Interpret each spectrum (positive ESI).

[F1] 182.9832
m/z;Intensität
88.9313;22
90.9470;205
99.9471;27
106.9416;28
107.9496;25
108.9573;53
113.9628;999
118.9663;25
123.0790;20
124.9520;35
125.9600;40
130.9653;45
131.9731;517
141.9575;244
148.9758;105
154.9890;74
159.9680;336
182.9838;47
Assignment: Probably not a sample metabolite as such: iron adduct ion, FeC5H7N2O2+. (p = 0.91). Retention time: 5.2 min.

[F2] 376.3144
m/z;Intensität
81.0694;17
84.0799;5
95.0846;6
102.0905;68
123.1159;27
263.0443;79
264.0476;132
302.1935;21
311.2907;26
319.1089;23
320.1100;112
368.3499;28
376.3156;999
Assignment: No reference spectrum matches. Formula: undetermined. By mass alone: 123.1159 C9H15+, 102.0905 C5H12NO+, 81.0694 C6H9+. Retention time: 5.9 min.

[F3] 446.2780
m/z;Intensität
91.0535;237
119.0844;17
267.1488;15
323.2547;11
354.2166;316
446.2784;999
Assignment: Tentatively Strepthonium A, CC(C)(C)CC(C)(C)c1ccc(OCCOCC[N+](C)(C)Cc2ccccc2)c(Cl)c1 (C27H41ClNO2, [M]+). (p = 0.65). Retention time: 5.4 min.
Assigned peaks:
- m/z 446.2784 C27H41ClNO2+ precursor
- m/z 354.2166 C20H33ClNO2+ (loss of C7H8)
- m/z 267.1488 C16H24ClO+
- m/z 119.0844 C9H11+
- m/z 91.0535 C7H7+
Candidates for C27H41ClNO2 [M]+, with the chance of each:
- Strepthonium A, CC(C)(C)CC(C)(C)c1ccc(OCCOCC[N+](C)(C)Cc2ccccc2)c(Cl)c1 0.65
- something else 0.35

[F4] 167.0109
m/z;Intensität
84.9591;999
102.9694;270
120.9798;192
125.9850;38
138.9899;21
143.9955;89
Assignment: Reads as inorganic or metal-containing ion. (p = 0.80). Retention time: 5.9 min.

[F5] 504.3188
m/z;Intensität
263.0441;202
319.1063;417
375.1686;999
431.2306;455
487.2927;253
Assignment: Tentatively CC(C)(C)c1cc2c(c(C(C)(C)C)c1)OP(=O)(O)Oc1c(cc(C(C)(C)C)cc1C(C)(C)C)C2 (C29H43O4P, [M+NH4]+). (p = 0.63). Retention time: 5.8 min.
Assigned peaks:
- m/z 487.2927 C29H44O4P+ (loss of NH3)
- m/z 431.2306 C25H36O4P+ (loss of C4H11N)
- m/z 375.1686 C21H28O4P+
- m/z 319.1063 C17H20O4P+
- m/z 263.0441 C13H12O4P+
Candidates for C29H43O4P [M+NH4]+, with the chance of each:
- CC(C)(C)c1cc2c(c(C(C)(C)C)c1)OP(=O)(O)Oc1c(cc(C(C)(C)C)cc1C(C)(C)C)C2 0.63
- something else 0.37

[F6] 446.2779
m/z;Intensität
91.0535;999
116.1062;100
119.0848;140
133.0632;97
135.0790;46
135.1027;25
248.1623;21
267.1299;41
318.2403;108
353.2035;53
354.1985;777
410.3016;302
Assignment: Likely formula C27H41ClNO2 ([M]+, ion C27H41ClNO2+). Likely class: Benzene and substituted derivatives. This scan alone may not settle the call. (p = 0.77). Retention time: 5.0 min.
Assigned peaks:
- m/z 410.3016 C27H40NO2+ (loss of HCl)
- m/z 318.2403 C20H32NO2+
- m/z 135.0790 C9H11O+
- m/z 133.0632 C9H9O+
- m/z 119.0848 C9H11+
- m/z 116.1062 C6H14NO+
- m/z 91.0535 C7H7+
Candidates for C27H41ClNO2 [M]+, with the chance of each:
- Strepthonium A, CC(C)(C)CC(C)(C)c1ccc(OCCOCC[N+](C)(C)Cc2ccccc2)c(Cl)c1 0.38
- something else 0.62

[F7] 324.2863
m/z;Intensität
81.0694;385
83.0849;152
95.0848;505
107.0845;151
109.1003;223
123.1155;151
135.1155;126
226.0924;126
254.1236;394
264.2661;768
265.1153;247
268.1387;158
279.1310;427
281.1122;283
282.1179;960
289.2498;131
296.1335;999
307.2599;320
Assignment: Ion formula probably C20H38NO2+. Retention time: 5.5 min.

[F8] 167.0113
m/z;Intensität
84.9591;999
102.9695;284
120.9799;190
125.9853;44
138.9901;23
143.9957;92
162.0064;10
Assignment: Reads as inorganic or metal-containing ion. (p = 0.80). Retention time: 5.0 min.

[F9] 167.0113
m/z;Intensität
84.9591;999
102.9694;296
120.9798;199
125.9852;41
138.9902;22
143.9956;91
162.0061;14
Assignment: Reads as inorganic or metal-containing ion. (p = 0.80). Retention time: 5.7 min.

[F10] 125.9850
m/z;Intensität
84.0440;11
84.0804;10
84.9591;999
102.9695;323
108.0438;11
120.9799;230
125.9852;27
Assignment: Probably not a sample metabolite as such: calcium adduct ion, CaC3H4NO2+. (p = 0.65). Retention time: 5.1 min.

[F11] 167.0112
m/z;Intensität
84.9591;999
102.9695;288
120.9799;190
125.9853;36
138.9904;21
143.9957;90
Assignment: Reads as inorganic or metal-containing ion. (p = 0.80). Retention time: 5.1 min.

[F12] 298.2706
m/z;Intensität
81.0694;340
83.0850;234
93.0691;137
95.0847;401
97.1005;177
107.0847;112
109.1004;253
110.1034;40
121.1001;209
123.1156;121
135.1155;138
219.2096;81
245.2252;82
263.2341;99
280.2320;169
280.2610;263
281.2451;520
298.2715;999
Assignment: Tentatively the lipid NAE 16:1 (C18H35NO2, [M+H]+). (p = 0.94). Retention time: 5.4 min.
Assigned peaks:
- m/z 298.2715 C18H36NO2+ precursor
- m/z 281.2451 C18H33O2+ (loss of NH3)
- m/z 280.2610 C18H34NO+ (loss of H2O)
- m/z 263.2341 C18H31O+ (loss of H2O + NH3)
- m/z 245.2252 C18H29+ (loss of 2 H2O + NH3)
- m/z 219.2096 C16H27+ (loss of C2H9NO2)
- m/z 135.1155 C10H15+
- m/z 123.1156 C9H15+
- m/z 121.1001 C9H13+
- m/z 109.1004 C8H13+
- m/z 107.0847 C8H11+
- m/z 97.1005 C7H13+
- m/z 95.0847 C7H11+
- m/z 93.0691 C7H9+
- m/z 83.0850 C6H11+
- m/z 81.0694 C6H9+

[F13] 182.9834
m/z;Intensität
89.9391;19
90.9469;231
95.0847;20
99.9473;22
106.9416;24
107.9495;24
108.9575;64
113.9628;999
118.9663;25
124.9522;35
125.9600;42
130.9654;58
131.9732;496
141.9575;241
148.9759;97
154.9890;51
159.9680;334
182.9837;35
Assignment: Probably not a sample metabolite as such: iron adduct ion, FeC5H7N2O2+. (p = 0.91). Retention time: 5.1 min.

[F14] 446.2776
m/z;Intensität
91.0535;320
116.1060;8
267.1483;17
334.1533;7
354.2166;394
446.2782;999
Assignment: Tentatively Strepthonium A, CC(C)(C)CC(C)(C)c1ccc(OCCOCC[N+](C)(C)Cc2ccccc2)c(Cl)c1 (C27H41ClNO2, [M]+). (p = 0.65). Retention time: 5.2 min.
Assigned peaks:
- m/z 446.2782 C27H41ClNO2+ precursor
- m/z 354.2166 C20H33ClNO2+ (loss of C7H8)
- m/z 267.1483 C16H24ClO+
- m/z 91.0535 C7H7+
Candidates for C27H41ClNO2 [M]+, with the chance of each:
- Strepthonium A, CC(C)(C)CC(C)(C)c1ccc(OCCOCC[N+](C)(C)Cc2ccccc2)c(Cl)c1 0.65
- something else 0.35

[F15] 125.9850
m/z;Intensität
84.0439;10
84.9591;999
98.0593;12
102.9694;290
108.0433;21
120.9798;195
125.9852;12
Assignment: Probably not a sample metabolite as such: calcium adduct ion, CaC3H4NO2+. (p = 0.65). Retention time: 5.2 min.

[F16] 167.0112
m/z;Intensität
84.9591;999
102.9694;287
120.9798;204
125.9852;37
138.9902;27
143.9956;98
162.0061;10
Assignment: Reads as inorganic or metal-containing ion. (p = 0.80). Retention time: 5.3 min.

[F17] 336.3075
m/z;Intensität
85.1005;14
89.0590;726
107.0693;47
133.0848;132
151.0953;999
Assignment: Likely Triethylene Glycol Monododecyl Ether, CCCCCCCCCCCCOCCOCCOCCO or a close isomer (C18H38O4, [M+NH4]+). (p = 0.78). Retention time: 5.7 min.
Assigned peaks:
- m/z 151.0953 C6H15O4+
- m/z 107.0693 C4H11O3+
Candidates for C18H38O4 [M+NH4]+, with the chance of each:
- Triethylene Glycol Monododecyl Ether, CCCCCCCCCCCCOCCOCCOCCO 0.78
- 2-[2-(2-dodecan-2-yloxyethoxy)ethoxy]ethanol, CCCCCCCCCCC(C)OCCOCCOCCO 0.05
- 2-[2-(2-dodecan-3-yloxyethoxy)ethoxy]ethanol, CCCCCCCCCC(CC)OCCOCCOCCO 0.04
- something else 0.13

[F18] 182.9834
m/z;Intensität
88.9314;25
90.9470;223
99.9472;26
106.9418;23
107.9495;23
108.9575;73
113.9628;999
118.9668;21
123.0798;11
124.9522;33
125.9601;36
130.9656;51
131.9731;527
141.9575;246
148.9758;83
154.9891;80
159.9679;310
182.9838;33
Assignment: Probably not a sample metabolite as such: iron adduct ion, FeC5H7N2O2+. (p = 0.91). Retention time: 5.4 min.

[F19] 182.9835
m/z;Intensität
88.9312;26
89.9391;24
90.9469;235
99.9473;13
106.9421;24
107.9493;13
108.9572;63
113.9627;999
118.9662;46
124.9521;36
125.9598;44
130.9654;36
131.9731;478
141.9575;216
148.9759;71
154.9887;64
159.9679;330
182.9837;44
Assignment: Reads as inorganic or metal-containing ion. (p = 0.80). Retention time: 5.7 min.

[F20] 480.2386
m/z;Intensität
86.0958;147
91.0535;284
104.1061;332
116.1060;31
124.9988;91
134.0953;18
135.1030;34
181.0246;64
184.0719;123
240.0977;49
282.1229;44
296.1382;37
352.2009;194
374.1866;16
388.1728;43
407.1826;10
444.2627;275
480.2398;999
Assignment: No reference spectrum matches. Formula: undetermined. Losses from the precursor: HCl to 444.2627. By mass alone: 134.0953 C9H12N+, 116.1060 C6H14NO+, 104.1061 C5H14NO+, 91.0535 C7H7+, 86.0958 C5H12N+. Commonly read as 104.1061 (choline), 91.0535 (benzyl or tropylium), though other structures fit. Retention time: 5.2 min.

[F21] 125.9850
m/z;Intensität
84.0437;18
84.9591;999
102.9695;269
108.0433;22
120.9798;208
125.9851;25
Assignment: Probably not a sample metabolite as such: calcium adduct ion, CaC3H4NO2+. (p = 0.65). Retention time: 5.0 min.

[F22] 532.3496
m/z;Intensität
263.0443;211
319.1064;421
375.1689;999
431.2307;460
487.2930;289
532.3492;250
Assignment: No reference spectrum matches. Formula candidates: C31H51NO4P+ 0.31. Losses from the precursor: C2H7N to 487.2930. Retention time: 5.8 min.

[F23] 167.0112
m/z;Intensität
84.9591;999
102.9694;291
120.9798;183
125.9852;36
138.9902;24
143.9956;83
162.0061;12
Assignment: Reads as inorganic or metal-containing ion. (p = 0.80). Retention time: 5.4 min.

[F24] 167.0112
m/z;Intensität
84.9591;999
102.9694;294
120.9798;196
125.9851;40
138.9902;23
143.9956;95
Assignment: Reads as inorganic or metal-containing ion. (p = 0.80). Retention time: 5.2 min.

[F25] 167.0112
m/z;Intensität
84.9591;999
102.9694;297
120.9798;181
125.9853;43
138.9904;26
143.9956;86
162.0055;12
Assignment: Reads as inorganic or metal-containing ion. (p = 0.80). Retention time: 5.5 min.

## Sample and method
Organism or sample type: Homo sapiens
Acquired on: Q Exactive
Preparation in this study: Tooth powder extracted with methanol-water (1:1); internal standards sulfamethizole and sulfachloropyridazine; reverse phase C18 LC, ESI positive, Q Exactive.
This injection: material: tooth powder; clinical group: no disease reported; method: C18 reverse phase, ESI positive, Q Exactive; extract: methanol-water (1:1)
Data set: phase2 1000 teeth
